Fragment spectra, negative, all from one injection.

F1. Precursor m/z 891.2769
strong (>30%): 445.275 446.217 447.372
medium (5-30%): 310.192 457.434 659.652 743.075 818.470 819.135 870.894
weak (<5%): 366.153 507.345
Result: Ion formula probably C38H51O24-. A better scan would help confirm this. Estimated probability 0.84. tR 2100 s. CE 35.
Peak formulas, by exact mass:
  445.275 C30H37O3-
  446.217 C21H34O10-•

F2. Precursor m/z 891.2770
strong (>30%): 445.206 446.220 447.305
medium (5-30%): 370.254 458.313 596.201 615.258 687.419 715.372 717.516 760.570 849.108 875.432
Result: Ion formula probably C38H51O24-. A better scan would help confirm this. tR 2103 s. CE 35.

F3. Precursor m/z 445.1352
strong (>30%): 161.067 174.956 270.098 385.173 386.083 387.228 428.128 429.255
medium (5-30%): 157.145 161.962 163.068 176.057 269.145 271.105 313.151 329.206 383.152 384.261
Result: Ion formula probably C19H25O12-. A better scan would help confirm this. Some main peaks are unassigned, so the spectrum may be mixed. tR 2109 s. CE 35.

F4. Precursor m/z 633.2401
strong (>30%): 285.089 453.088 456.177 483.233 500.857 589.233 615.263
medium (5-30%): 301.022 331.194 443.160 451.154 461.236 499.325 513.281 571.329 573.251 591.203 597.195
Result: Ion formula probably C28H41O16-. A better scan would help confirm this. Some main peaks are unassigned, so the spectrum may be mixed. tR 2117 s. CE 35.

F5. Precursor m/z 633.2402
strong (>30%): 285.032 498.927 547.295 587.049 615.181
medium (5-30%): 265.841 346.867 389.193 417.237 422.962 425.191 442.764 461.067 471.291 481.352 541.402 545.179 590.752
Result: Ion formula probably C28H41O16-. A better scan would help confirm this. Some main peaks are unassigned, so the spectrum may be mixed. tR 2119 s. CE 35.

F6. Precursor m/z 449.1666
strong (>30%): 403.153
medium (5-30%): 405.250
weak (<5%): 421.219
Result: Ion formula probably C19H29O12-. A better scan would help confirm this. Some main peaks are unassigned, so the spectrum may be mixed. tR 2119 s. CE 35.

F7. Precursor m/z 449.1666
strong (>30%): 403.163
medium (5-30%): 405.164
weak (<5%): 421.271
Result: Ion formula probably C19H29O12-. Estimated probability 0.82. tR 2120 s. CE 35.
Peak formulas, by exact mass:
  403.163 C18H27O10- (loss of CH2O2)

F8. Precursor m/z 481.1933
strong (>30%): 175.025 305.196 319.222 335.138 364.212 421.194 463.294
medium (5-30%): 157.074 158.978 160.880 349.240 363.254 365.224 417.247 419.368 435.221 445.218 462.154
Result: Ion formula probably C20H33O13-. Some main peaks are unassigned, so the spectrum may be mixed. tR 2121 s. CE 35.

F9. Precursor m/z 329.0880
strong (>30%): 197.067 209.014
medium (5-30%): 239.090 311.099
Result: Ion formula probably C14H17O9-. A better scan would help confirm this. Some main peaks are unassigned, so the spectrum may be mixed. tR 2128 s. CE 35.

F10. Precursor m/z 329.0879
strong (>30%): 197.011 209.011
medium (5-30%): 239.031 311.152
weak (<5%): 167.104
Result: Ion formula probably C14H17O9-. A better scan would help confirm this. tR 2132 s. CE 35.

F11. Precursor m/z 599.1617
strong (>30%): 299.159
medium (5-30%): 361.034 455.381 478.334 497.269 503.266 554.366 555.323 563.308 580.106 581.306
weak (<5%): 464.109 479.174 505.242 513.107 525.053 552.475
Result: Ion formula probably C26H31O16-. A better scan would help confirm this. Some main peaks are unassigned, so the spectrum may be mixed. tR 2135 s. CE 35.

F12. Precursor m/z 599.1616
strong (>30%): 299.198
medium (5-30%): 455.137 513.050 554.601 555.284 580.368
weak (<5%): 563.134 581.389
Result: Ion formula probably C26H31O16-. A better scan would help confirm this. Some main peaks are unassigned, so the spectrum may be mixed. tR 2138 s. CE 35.

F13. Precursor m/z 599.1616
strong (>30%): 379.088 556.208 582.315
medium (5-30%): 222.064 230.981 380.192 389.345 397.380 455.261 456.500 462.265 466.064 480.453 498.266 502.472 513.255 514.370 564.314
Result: Ion formula probably C26H31O16-. A better scan would help confirm this. Some main peaks are unassigned, so the spectrum may be mixed. tR 2139 s. CE 35.

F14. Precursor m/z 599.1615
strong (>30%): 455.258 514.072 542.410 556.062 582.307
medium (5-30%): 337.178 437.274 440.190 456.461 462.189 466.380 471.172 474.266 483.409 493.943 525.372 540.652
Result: Ion formula probably C26H31O16-. A better scan would help confirm this. Some main peaks are unassigned, so the spectrum may be mixed. tR 2141 s. CE 35.

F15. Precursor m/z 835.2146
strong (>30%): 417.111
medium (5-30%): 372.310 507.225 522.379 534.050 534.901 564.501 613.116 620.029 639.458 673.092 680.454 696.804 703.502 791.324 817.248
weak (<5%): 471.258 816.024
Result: Ion formula probably C34H43O24-. tR 2143 s. CE 35.

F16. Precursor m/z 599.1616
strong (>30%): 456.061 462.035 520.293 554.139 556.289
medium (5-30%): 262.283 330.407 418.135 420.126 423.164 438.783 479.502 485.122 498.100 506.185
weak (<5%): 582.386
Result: Ion formula probably C26H31O16-. A better scan would help confirm this. Some main peaks are unassigned, so the spectrum may be mixed. tR 2144 s. CE 35.

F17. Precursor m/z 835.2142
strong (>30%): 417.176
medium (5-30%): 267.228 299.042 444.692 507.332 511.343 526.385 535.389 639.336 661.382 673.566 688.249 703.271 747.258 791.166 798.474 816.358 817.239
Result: Ion formula probably C34H43O24-. tR 2145 s. CE 35.

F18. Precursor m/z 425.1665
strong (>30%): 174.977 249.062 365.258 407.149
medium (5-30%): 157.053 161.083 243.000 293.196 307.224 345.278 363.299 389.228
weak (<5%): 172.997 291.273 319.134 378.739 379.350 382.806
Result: Ion formula probably C17H29O12-. Some main peaks are unassigned, so the spectrum may be mixed. tR 2163 s. CE 35.

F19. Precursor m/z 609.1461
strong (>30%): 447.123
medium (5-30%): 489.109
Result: Ion formula C27H29O16-; adduct and structure open. A better scan would help confirm this. Some main peaks are unassigned, so the spectrum may be mixed. tR 2164 s. CE 35.

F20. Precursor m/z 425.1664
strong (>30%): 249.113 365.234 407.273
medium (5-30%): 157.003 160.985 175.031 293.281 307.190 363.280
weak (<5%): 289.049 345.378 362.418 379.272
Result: Ion formula probably C17H29O12-. A better scan would help confirm this. Some main peaks are unassigned, so the spectrum may be mixed. tR 2165 s. CE 35.

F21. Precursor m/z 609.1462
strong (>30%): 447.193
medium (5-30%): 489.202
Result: Ion formula C27H29O16-; adduct and structure open. A better scan would help confirm this. Some main peaks are unassigned, so the spectrum may be mixed. tR 2166 s. CE 35.

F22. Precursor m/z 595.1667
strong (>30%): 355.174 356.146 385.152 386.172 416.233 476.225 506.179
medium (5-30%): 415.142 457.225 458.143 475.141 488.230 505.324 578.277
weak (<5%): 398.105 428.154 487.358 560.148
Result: Ion formula probably C27H31O15-. A better scan would help confirm this. tR 2172 s. CE 35.

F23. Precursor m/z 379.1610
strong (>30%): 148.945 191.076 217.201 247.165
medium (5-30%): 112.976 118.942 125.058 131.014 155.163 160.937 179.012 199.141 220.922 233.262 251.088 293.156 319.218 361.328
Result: Ion formula probably C16H27O10-. Another ion of the same compound would help confirm this. Some main peaks are unassigned, so the spectrum may be mixed. tR 2178 s. CE 35.

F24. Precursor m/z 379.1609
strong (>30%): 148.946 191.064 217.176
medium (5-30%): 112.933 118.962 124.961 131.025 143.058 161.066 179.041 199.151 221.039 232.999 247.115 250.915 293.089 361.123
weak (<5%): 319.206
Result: Ion formula probably C16H27O10-. Another ion of the same compound would help confirm this. Some main peaks are unassigned, so the spectrum may be mixed. tR 2179 s. CE 35.

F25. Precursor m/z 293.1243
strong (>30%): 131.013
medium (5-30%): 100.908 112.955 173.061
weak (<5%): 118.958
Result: Candidate ion formulas, none certain: C13H17N4O4- 0.09. tR 2182 s. CE 35.

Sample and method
Listed for the study as a whole: Petroselinum crispum, blank sample
Mass spectrometer: LTQ-FT (Thermo Fisher Scientific)
This injection: tissue: shoot; cultivar: Paramount; treatment: greenhouse grown, 34S labeled; organism: Petroselinum crispum
Title: LC-MS analysis of parsley
